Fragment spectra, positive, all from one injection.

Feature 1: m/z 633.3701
73.0287 4
79.0544 5 C6H7+
81.0337 7 C5H5O+
83.0493 6 C5H7O+
87.0442 100 C4H7O2+
89.0598 37 C4H9O2+
95.0492 4
115.0754 7 C6H11O2+
131.0704 4
133.0860 17
-> Tentative composition C28H57O15+. Eluted at 3.4 min.
Ranked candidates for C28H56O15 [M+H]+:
- CC(=O)OCCOCCOCCOCCOCCOCCOCCOCCOCCOCCOCCOCCOCCO: 35%
- COC(=O)CCOCCOCCOCCOCCOCCOCCOCCOCCOCCOCCOCCOCCO: 19%
- not listed: 46%

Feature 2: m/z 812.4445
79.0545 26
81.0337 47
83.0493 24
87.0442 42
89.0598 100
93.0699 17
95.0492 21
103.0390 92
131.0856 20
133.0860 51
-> Fragments with one fitting formula: 131.0856 C10H11+, 103.0390 C4H7O3+, 95.0492 C6H7O+, 93.0699 C7H9+, 89.0598 C4H9O2+, 87.0442 C4H7O2+, 83.0493 C5H7O+, 81.0337 C5H5O+, 79.0545 C6H7+. Eluted at 3.4 min.

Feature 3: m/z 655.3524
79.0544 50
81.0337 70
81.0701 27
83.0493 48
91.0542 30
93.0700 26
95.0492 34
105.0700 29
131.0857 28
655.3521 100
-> Ranked ion formulas (unconfirmed): C30H55O15+ (100% of fragment height). The first would be C30H54O15 as [M+H]+. Under C30H55O15+: peaks explained: 131.0857 C10H11+, 105.0700 C8H9+, 95.0492 C6H7O+, 93.0700 C7H9+, 91.0542 C7H7+, 83.0493 C5H7O+, 81.0701 C6H9+, 81.0337 C5H5O+, 79.0544 C6H7+. Eluted at 3.4 min.

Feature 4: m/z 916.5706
79.0545 5 C6H7+
81.0337 8 C5H5O+
83.0493 3
87.0442 27 C4H7O2+
89.0598 100 C4H9O2+ (*CCOCCO)
95.0492 4
131.0705 6 C6H11O3+
131.0856 3
133.0860 51
177.1123 11
-> Likely OCCOCCOCCOCCOCCOCCOCCOCCOCCOCCOCCOCCOCCOCCOCCOCCOCCOCCOCCOCCO (C40H82O21, [M+NH4]+). A better scan would help confirm this. Eluted at 3.4 min.
Ranked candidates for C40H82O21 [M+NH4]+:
- OCCOCCOCCOCCOCCOCCOCCOCCOCCOCCOCCOCCOCCOCCOCCOCCOCCOCCOCCOCCO: 72%
- not listed: 28%

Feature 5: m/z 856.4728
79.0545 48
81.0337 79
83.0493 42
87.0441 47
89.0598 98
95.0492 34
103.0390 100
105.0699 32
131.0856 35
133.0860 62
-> Fragments with one fitting formula: 131.0856 C10H11+, 105.0699 C8H9+, 103.0390 C4H7O3+, 95.0492 C6H7O+, 89.0598 C4H9O2+, 87.0441 C4H7O2+, 83.0493 C5H7O+, 81.0337 C5H5O+, 79.0545 C6H7+. Eluted at 3.4 min.

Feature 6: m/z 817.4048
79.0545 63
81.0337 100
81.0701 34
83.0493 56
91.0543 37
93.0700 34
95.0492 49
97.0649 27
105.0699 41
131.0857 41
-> Fragments with one fitting formula: 131.0857 C10H11+, 105.0699 C8H9+, 97.0649 C6H9O+, 95.0492 C6H7O+, 93.0700 C7H9+, 91.0543 C7H7+, 83.0493 C5H7O+, 81.0701 C6H9+, 81.0337 C5H5O+, 79.0545 C6H7+. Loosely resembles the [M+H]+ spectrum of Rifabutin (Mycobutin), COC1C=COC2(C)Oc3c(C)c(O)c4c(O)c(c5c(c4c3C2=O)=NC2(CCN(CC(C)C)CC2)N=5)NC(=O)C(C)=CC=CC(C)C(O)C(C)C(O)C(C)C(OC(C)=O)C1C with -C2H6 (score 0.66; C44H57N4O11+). Eluted at 3.4 min.

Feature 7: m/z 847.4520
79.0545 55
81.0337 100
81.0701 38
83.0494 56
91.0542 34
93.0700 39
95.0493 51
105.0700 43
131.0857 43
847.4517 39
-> Fragments with one fitting formula: 131.0857 C10H11+, 105.0700 C8H9+, 95.0493 C6H7O+, 93.0700 C7H9+, 91.0542 C7H7+, 83.0494 C5H7O+, 81.0701 C6H9+, 81.0337 C5H5O+, 79.0545 C6H7+. Eluted at 3.4 min.

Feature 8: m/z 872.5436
73.0651 3
81.0336 3
87.0442 25 C4H7O2+
89.0598 100 C4H9O2+ (*CCOCCO)
117.0910 3
131.0704 6 C6H11O3+
133.0860 51
175.0969 3
177.1123 10
-> Likely OCCOCCOCCOCCOCCOCCOCCOCCOCCOCCOCCOCCOCCOCCOCCOCCOCCOCCOCCO (C38H78O20, [M+NH4]+). Likely class: Organooxygen compounds. Eluted at 3.4 min.
Ranked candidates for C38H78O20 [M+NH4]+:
- OCCOCCOCCOCCOCCOCCOCCOCCOCCOCCOCCOCCOCCOCCOCCOCCOCCOCCOCCO: 73%
- not listed: 27%

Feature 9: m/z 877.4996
79.0544 50 C6H7+
81.0337 100 C5H5O+
81.0701 34 C6H9+
83.0493 49 C5H7O+
91.0543 40 C7H7+
93.0700 27 C7H9+
95.0492 41 C6H7O+
95.0856 27 C7H11+
105.0701 33 C8H9+
131.0856 37 C10H11+
-> Tentatively OCCOCCOCCOCCOCCOCCOCCOCCOCCOCCOCCOCCOCCOCCOCCOCCOCCOCCOCCO (C38H78O20, [M+Na]+). Likely class: Organooxygen compounds. Another ion of the same compound would help confirm this. Eluted at 3.4 min.

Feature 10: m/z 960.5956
79.0544 4
81.0336 7 C5H5O+
87.0442 27 C4H7O2+
89.0598 100 C4H9O2+ (*CCOCCO)
95.0492 4
131.0704 6 C6H11O3+
133.0860 51
175.0966 3
177.1122 11
447.3474 4
-> Likely OCCOCCOCCOCCOCCOCCOCCOCCOCCOCCOCCOCCOCCOCCOCCOCCOCCOCCOCCOCCOCCO (C42H86O22, [M+NH4]+). Likely class: Organooxygen compounds. A better scan would help confirm this. Eluted at 3.5 min.
Ranked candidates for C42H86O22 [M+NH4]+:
- OCCOCCOCCOCCOCCOCCOCCOCCOCCOCCOCCOCCOCCOCCOCCOCCOCCOCCOCCOCCOCCO: 72%
- not listed: 28%

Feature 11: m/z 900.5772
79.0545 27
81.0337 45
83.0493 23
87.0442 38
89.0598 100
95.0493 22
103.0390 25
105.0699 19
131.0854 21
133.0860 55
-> Fragments with one fitting formula: 131.0854 C10H11+, 105.0699 C8H9+, 103.0390 C4H7O3+, 95.0493 C6H7O+, 89.0598 C4H9O2+, 87.0442 C4H7O2+, 83.0493 C5H7O+, 81.0337 C5H5O+, 79.0545 C6H7+. Eluted at 3.4 min.

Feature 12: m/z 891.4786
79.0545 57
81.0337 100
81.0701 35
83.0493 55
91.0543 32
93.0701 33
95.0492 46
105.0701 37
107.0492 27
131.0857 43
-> Fragments with one fitting formula: 131.0857 C10H11+, 107.0492 C7H7O+, 105.0701 C8H9+, 95.0492 C6H7O+, 93.0701 C7H9+, 91.0543 C7H7+, 83.0493 C5H7O+, 81.0701 C6H9+, 81.0337 C5H5O+, 79.0545 C6H7+. Eluted at 3.4 min.

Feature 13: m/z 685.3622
79.0544 66 C6H7+
81.0337 100 C5H5O+
81.0701 36 C6H9+
83.0493 72 C5H7O+
91.0543 43 C7H7+
93.0700 39 C7H9+
95.0492 46 C6H7O+
97.0649 29 C6H9O+
105.0700 43 C8H9+
131.0856 43 C10H11+
-> Tentative composition C29H58NaO16+. Another ion of the same compound would help confirm this. Eluted at 3.4 min.

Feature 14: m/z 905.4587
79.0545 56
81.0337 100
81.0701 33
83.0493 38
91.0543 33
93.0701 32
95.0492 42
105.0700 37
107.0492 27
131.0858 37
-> Fragments with one fitting formula: 131.0858 C10H11+, 107.0492 C7H7O+, 105.0700 C8H9+, 95.0492 C6H7O+, 93.0701 C7H9+, 91.0543 C7H7+, 83.0493 C5H7O+, 81.0701 C6H9+, 81.0337 C5H5O+, 79.0545 C6H7+. Eluted at 3.5 min.

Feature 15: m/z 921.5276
79.0545 56 C6H7+
81.0337 100 C5H5O+
81.0701 30 C6H9+
83.0493 45 C5H7O+
91.0544 36 C7H7+
93.0700 34 C7H9+
95.0493 43 C6H7O+
105.0700 36 C8H9+
107.0493 25 C7H7O+
131.0858 46 C10H11+
-> Tentative composition C40H82NaO21+. Another ion of the same compound would help confirm this. Eluted at 3.4 min.

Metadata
Organism: Homo sapiens
Instrument: Q Exactive
Sample: material: feces; method: C18 RP-UHPLC Q Exactive positive; extract: 100% water; swab type: S1
Title: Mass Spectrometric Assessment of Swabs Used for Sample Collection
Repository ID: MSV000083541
